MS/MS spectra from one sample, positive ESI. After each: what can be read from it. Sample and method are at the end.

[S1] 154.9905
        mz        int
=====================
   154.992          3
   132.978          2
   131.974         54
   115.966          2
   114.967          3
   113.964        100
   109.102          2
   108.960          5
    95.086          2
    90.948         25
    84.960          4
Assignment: Likely inorganic or metal-containing ion. Confidence 0.80. tR 3.4 min.

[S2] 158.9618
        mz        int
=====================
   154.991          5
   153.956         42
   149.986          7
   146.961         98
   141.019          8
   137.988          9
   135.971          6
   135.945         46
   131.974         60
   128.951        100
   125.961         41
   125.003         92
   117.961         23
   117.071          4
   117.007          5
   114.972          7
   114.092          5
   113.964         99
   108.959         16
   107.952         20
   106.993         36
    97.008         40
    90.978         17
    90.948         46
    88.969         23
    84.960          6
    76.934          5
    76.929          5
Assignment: Likely inorganic or metal-containing ion. Confidence 0.80. tR 3.5 min.

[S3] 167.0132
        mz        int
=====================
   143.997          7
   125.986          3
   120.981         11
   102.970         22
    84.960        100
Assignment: Likely inorganic or metal-containing ion. Confidence 0.80. tR 3.5 min.

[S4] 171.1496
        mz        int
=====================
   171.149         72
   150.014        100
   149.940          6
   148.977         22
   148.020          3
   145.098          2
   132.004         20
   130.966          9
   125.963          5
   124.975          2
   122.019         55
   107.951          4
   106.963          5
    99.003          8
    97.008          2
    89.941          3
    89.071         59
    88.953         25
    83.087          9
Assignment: Best ion formula, uncertain: C9H19N2O+. This spectrum alone may not be enough to confirm it. Some main peaks are unassigned, so the spectrum may be mixed. tR 3.5 min.

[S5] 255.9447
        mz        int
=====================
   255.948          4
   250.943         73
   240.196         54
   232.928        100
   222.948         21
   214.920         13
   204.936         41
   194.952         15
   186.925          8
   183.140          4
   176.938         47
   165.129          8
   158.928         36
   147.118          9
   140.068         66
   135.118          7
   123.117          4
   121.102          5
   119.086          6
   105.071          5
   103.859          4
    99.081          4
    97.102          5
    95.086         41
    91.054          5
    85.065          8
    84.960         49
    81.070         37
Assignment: Likely inorganic or metal-containing ion. Confidence 0.80. tR 3.5 min.

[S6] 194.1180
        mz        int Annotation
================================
   194.118        100 C11H16NO2+ (precursor)
   178.050         13
   172.978          1
   166.050          2
   150.055          9 C8H8NO2+
   149.961          1
   136.048          5
   135.044         52  C8H7O2+
   131.974          8
   113.964         14
   110.060          1
   109.959          1
   107.049          4   C7H7O+
    95.049          1
Assignment: C11H16NO2+; most likely C11H15NO2 as [M+H]+. No structure assigned. Confidence 0.74. tR 3.5 min.

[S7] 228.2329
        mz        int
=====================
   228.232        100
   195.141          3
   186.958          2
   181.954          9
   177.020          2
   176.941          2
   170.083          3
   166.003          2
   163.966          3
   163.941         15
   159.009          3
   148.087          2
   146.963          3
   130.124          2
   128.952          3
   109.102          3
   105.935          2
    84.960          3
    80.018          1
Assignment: Best ion formula, uncertain: C14H30NO+. A better scan would help confirm this. tR 3.5 min.

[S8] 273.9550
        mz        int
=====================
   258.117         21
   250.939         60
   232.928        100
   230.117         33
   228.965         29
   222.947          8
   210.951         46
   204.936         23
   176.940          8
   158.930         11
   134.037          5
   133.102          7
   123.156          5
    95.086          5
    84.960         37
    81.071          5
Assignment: Likely inorganic or metal-containing ion. Confidence 0.80. tR 3.5 min.

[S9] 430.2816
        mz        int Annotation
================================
   413.279          8
   412.269         51 C22H38NO6+
   381.251          5
   380.249         19
   200.129         30 C10H18NO3+
   191.928          4
   118.087          6
   109.102          6   C8H13+
    96.089          7
    95.086        100   C7H11+
    90.978          6
    81.071          5    C6H9+
Assignment: Best ion formula, uncertain: C22H40NO7+. This spectrum alone may not be enough to confirm it. Confidence 0.53. tR 3.5 min.

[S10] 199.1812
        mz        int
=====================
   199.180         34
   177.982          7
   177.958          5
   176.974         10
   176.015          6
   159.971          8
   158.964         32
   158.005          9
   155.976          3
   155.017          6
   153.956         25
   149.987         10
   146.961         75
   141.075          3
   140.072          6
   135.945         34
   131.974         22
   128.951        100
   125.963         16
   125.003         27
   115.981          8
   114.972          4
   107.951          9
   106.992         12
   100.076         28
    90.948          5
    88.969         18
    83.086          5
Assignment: Best ion formula, uncertain: C11H23N2O+. This spectrum alone may not be enough to confirm it. Some main peaks are unassigned, so the spectrum may be mixed. tR 3.5 min.

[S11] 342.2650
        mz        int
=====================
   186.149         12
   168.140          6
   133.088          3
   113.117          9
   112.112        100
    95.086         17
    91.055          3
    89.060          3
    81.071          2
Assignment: Formula candidates: C19H36NO4+ 0.78. If C19H36NO4+: peaks explained: 186.149 C10H20NO2+, 112.112 C7H14N+, 95.086 C7H11+. tR 3.5 min.

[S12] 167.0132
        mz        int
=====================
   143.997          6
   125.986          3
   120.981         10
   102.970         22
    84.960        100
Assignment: Likely inorganic or metal-containing ion. Confidence 0.80. tR 3.6 min.

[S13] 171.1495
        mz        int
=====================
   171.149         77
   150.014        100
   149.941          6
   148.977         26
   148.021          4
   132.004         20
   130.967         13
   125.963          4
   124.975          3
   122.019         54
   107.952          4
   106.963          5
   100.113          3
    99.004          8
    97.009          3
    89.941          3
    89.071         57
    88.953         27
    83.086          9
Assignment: Best ion formula, uncertain: C9H19N2O+. This spectrum alone may not be enough to confirm it. Some main peaks are unassigned, so the spectrum may be mixed. tR 3.6 min.

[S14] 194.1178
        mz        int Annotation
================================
   194.118        100 C11H16NO2+ (precursor)
   178.050         12
   172.977          1
   166.050          3
   150.055         12 C8H8NO2+
   149.961          1
   140.071          1
   136.048          6
   135.044         54  C8H7O2+
   131.974          7
   113.964         15
   110.060          2
   109.959          1
   107.049          4   C7H7O+
    95.049          1
    93.070          1
    89.060          1
Assignment: C11H16NO2+; most likely C11H15NO2 as [M+H]+. No structure assigned. Confidence 0.74. tR 3.6 min.

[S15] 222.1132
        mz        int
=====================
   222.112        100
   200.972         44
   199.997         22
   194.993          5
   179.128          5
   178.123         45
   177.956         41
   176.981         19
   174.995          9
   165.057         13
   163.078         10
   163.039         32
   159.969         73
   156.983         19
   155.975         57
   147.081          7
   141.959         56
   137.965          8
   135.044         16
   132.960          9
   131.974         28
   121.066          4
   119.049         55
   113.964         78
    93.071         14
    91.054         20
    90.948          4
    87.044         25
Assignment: Best ion formula, uncertain: C12H16NO3+. A better scan would help confirm this. Some main peaks are unassigned, so the spectrum may be mixed. tR 3.6 min.

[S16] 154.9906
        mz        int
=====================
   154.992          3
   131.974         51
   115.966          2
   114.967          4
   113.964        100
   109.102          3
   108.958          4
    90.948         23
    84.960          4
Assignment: Likely inorganic or metal-containing ion. Confidence 0.80. tR 3.6 min.

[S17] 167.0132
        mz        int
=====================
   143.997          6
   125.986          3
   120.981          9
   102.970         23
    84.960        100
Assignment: Likely inorganic or metal-containing ion. Confidence 0.80. tR 3.6 min.

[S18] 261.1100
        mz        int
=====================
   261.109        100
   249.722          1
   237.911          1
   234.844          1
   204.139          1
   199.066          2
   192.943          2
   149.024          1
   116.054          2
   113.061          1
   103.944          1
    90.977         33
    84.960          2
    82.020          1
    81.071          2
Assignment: The ion is C13H18NaO4+. Another ion of the same compound would help confirm this. tR 3.7 min.

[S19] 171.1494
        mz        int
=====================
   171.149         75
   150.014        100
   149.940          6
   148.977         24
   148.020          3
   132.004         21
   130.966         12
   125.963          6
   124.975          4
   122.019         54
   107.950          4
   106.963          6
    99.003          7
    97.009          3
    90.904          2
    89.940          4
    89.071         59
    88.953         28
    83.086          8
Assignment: Best ion formula, uncertain: C9H19N2O+. This spectrum alone may not be enough to confirm it. Some main peaks are unassigned, so the spectrum may be mixed. tR 3.7 min.

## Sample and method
Source: Zea mays
Instrument: Q-Exactive
Preparation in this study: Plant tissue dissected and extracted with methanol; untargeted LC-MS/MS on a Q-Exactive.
Material: corn plant tissue
Treatment: untreated control
Extract: methanol
Study: Corn-Bacillus Interaction V
